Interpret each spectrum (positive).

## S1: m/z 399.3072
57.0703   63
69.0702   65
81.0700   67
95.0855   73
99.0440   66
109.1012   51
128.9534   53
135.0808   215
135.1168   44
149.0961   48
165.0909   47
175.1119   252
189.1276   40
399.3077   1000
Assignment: Best ion formula, uncertain: C21H44NaO5+. This ion alone may not settle the call. Estimated probability 0.55. Retention time: 6.4 min.
Fragment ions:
- 57.0703 C4H9+
- 69.0702 C5H9+
- 81.0700 C6H9+
- 95.0855 C7H11+
- 99.0440 C5H7O2+
- 109.1012 C8H13+
- 135.0808 C9H11O+
- 135.1168 C10H15+
- 149.0961 C10H13O+
- 399.3077 C21H44NaO5+ (precursor)

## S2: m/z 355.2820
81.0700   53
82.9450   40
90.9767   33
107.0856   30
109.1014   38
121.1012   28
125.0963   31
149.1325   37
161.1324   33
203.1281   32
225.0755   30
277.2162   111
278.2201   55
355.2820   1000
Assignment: The ion is C19H40NaO4+. This ion alone may not settle the call. Estimated probability 0.98. Retention time: 6.4 min.
Fragment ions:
- 81.0700 C6H9+
- 107.0856 C8H11+
- 109.1014 C8H13+
- 121.1012 C9H13+
- 125.0963 C8H13O+
- 149.1325 C11H17+
- 161.1324 C12H17+
- 355.2820 C19H40NaO4+ (precursor)

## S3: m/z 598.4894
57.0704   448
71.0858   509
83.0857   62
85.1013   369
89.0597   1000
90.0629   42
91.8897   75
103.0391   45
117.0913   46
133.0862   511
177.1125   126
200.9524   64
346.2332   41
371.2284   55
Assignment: [M+NH4]+ of C31H64O9; a weak lead is CCCCCCCCCCCCCCCOCCOCCOCCOCCOCCOCCOCCOCCO or something close to it. Class: Organooxygen compounds. Estimated probability 0.62. Retention time: 6.4 min.
Possible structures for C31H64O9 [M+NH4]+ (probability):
- CCCCCCCCCCCCCCCOCCOCCOCCOCCOCCOCCOCCOCCO: 0.62
- something else: 0.38
Fragment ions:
- 57.0704 C4H9+
- 71.0858 C5H11+
- 83.0857 C6H11+
- 85.1013 C6H13+
- 103.0391 C4H7O3+
- 117.0913 C6H13O2+
- 371.2284 C16H35O9+

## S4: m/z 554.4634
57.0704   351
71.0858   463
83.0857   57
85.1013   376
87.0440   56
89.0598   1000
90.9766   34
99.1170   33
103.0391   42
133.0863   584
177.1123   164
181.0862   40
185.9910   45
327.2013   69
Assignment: [M+NH4]+ of C29H60O8; a weak lead is CCCCCCCCCCCCCCCOCCOCCOCCOCCOCCOCCOCCO or something close to it. Class: Organooxygen compounds. Estimated probability 0.63. Retention time: 6.4 min.
Possible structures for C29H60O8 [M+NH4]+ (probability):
- CCCCCCCCCCCCCCCOCCOCCOCCOCCOCCOCCOCCO: 0.63
- something else: 0.37
Fragment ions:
- 57.0704 C4H9+
- 71.0858 C5H11+
- 83.0857 C6H11+
- 85.1013 C6H13+
- 87.0440 C4H7O2+
- 103.0391 C4H7O3+
- 181.0862 C10H13O3+
- 327.2013 C14H31O8+

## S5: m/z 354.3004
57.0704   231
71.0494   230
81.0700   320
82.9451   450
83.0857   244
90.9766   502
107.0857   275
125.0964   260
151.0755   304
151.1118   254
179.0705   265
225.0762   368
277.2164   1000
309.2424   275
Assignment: C21H40NO3+; most likely C21H39NO3 as [M+H]+. No structure assigned. Estimated probability 0.80. Retention time: 6.5 min.
Fragment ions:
- 57.0704 C4H9+
- 71.0494 C4H7O+
- 81.0700 C6H9+
- 83.0857 C6H11+
- 107.0857 C8H11+
- 125.0964 C8H13O+
- 151.0755 C9H11O2+
- 151.1118 C10H15O+
- 277.2164 C18H29O2+ loss of C3H11NO
- 309.2424 C19H33O3+ loss of C2H7N

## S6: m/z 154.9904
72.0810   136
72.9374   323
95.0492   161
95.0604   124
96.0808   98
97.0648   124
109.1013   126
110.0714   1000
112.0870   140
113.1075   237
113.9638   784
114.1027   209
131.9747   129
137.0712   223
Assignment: Probably not a sample metabolite as such: iron adduct ion, FeC4H7N2O+. A better scan would help confirm this. Estimated probability 0.93. Retention time: 6.5 min.

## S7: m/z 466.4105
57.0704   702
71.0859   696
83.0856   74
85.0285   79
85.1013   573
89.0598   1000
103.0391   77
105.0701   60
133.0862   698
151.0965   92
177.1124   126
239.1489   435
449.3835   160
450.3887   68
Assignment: [M+NH4]+ of C25H52O6; a weak lead is CCCCCCCCCCCCCCCOCCOCCOCCOCCOCCO or something close to it. Class: Organooxygen compounds. Estimated probability 0.54. Retention time: 6.5 min.
Possible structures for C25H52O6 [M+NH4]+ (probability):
- CCCCCCCCCCCCCCCOCCOCCOCCOCCOCCO: 0.54
- something else: 0.46
Fragment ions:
- 57.0704 C4H9+
- 71.0859 C5H11+
- 83.0856 C6H11+
- 85.0285 C4H5O2+
- 85.1013 C6H13+
- 103.0391 C4H7O3+
- 105.0701 C8H9+
- 151.0965 C6H15O4+
- 239.1489 C10H23O6+
- 449.3835 C25H53O6+ loss of NH3

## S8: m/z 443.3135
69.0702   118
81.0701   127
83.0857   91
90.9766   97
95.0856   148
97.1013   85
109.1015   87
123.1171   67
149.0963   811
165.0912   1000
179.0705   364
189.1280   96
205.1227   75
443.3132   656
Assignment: Best ion formula, uncertain: C26H44NaO4+. A better scan would help confirm this. Estimated probability 0.84. Retention time: 6.5 min.
Fragment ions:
- 69.0702 C5H9+
- 81.0701 C6H9+
- 83.0857 C6H11+
- 95.0856 C7H11+
- 97.1013 C7H13+
- 109.1015 C8H13+
- 123.1171 C9H15+
- 149.0963 C10H13O+
- 165.0912 C10H13O2+
- 179.0705 C10H11O3+
- 189.1280 C13H17O+
- 205.1227 C13H17O2+
- 443.3132 C26H44NaO4+ (precursor)

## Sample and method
Organism or sample type: Homo sapiens
Instrument: Q Exactive
Study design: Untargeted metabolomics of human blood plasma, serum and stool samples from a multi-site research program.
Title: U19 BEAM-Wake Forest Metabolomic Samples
